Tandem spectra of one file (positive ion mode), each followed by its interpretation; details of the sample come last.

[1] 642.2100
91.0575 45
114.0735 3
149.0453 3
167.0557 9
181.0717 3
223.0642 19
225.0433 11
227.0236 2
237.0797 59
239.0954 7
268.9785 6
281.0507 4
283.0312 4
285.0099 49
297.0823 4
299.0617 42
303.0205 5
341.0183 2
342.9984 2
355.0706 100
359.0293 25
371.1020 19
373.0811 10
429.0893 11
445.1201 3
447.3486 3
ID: Reads as siloxane background ion. Confidence 0.95. Observed at 742 s.

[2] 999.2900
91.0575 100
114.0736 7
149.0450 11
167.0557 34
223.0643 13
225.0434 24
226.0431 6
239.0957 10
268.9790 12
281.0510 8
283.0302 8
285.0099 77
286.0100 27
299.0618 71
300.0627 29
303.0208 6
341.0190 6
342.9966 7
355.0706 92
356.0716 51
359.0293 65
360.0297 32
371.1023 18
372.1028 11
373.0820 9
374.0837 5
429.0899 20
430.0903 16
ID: Reads as siloxane background ion. Confidence 0.95. Observed at 735 s.

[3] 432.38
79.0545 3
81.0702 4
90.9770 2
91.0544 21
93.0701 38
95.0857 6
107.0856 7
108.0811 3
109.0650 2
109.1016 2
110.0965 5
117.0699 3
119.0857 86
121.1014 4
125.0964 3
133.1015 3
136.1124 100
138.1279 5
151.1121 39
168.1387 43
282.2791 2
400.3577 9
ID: Small ions: 168.1387 C10H18NO+, 151.1121 C10H15O+, 136.1124 C9H14N+, 119.0857 C9H11+, 107.0856 C8H11+, 95.0857 C7H11+, 93.0701 C7H9+, 91.0544 C7H7+. Observed at 728 s.

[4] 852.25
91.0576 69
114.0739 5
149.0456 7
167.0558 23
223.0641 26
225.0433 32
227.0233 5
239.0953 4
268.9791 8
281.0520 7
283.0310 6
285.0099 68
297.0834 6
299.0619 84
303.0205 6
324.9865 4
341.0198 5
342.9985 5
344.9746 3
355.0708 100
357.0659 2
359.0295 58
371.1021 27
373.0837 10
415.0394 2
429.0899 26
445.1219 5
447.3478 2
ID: Reads as siloxane background ion. Confidence 0.95. Observed at 722 s.

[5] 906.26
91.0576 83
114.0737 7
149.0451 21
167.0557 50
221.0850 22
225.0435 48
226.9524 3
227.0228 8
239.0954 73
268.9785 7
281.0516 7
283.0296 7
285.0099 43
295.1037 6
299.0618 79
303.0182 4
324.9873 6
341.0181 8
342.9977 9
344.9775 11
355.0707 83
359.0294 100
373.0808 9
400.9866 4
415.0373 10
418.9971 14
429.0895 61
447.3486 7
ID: Reads as siloxane background ion. Confidence 0.95. Observed at 735 s.

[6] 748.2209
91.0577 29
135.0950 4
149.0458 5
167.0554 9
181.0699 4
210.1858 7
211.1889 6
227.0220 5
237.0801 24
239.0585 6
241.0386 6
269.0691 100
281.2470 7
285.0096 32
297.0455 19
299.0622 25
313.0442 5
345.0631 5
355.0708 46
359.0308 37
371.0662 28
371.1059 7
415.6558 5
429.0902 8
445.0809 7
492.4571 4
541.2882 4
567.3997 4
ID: Reads as siloxane background ion. Confidence 0.95. Observed at 740 s.

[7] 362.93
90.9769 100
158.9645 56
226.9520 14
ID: Reads as salt cluster ion (C2H9O10SNa6+). Confidence 0.97. Observed at 735 s.

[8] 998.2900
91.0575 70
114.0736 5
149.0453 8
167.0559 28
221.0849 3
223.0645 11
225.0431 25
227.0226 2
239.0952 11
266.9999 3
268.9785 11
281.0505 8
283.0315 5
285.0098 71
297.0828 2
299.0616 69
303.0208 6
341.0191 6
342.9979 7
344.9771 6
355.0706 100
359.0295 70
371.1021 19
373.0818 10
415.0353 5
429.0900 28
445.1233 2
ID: Reads as siloxane background ion. Confidence 0.95. Observed at 741 s.

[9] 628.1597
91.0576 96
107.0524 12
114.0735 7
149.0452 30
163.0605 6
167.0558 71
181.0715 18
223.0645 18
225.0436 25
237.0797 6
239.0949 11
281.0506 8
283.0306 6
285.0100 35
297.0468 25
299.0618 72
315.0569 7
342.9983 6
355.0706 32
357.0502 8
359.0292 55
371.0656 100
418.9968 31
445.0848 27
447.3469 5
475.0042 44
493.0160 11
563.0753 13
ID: Reads as siloxane background ion. Confidence 0.95. Observed at 722 s.

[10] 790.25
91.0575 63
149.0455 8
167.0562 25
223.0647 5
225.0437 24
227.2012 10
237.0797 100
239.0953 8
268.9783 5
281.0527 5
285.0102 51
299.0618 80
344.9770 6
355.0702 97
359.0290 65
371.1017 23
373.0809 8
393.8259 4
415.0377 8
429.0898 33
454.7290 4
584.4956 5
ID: Reads as siloxane background ion. Confidence 0.95. Observed at 722 s.

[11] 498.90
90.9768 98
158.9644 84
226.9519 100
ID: Reads as salt cluster ion (C7H3O10F6Na6+). Confidence 0.96. Observed at 733 s.

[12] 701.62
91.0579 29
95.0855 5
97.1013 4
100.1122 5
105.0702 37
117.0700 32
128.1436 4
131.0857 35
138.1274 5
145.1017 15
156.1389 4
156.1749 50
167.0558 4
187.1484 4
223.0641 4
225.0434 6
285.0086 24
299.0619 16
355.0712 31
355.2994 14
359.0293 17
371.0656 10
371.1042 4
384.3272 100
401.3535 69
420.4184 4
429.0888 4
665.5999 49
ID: Small ions: 156.1749 C10H22N+, 145.1017 C11H13+, 131.0857 C10H11+, 117.0700 C9H9+, 105.0702 C8H9+, 100.1122 C6H14N+, 95.0855 C7H11+. Observed at 727 s.

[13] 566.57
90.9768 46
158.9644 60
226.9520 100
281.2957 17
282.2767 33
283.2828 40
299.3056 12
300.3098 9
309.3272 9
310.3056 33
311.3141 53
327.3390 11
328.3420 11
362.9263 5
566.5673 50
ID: The ion is C36H73N2O2+. The selected precursor is its M+1 isotope peak. Observed at 743 s.

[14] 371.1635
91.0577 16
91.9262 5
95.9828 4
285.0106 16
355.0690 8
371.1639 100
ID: Reads as siloxane background ion. This scan alone may not settle the call. Confidence 0.93. Observed at 733 s.

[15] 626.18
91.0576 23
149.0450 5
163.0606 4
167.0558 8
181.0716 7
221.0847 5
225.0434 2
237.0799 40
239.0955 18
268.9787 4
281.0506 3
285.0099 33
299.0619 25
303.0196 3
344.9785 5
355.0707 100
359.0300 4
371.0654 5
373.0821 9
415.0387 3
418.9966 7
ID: Reads as siloxane background ion. Confidence 0.95. Observed at 737 s.

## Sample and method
Source given for the study: environmental samples
MS platform: Q Exactive
Sample: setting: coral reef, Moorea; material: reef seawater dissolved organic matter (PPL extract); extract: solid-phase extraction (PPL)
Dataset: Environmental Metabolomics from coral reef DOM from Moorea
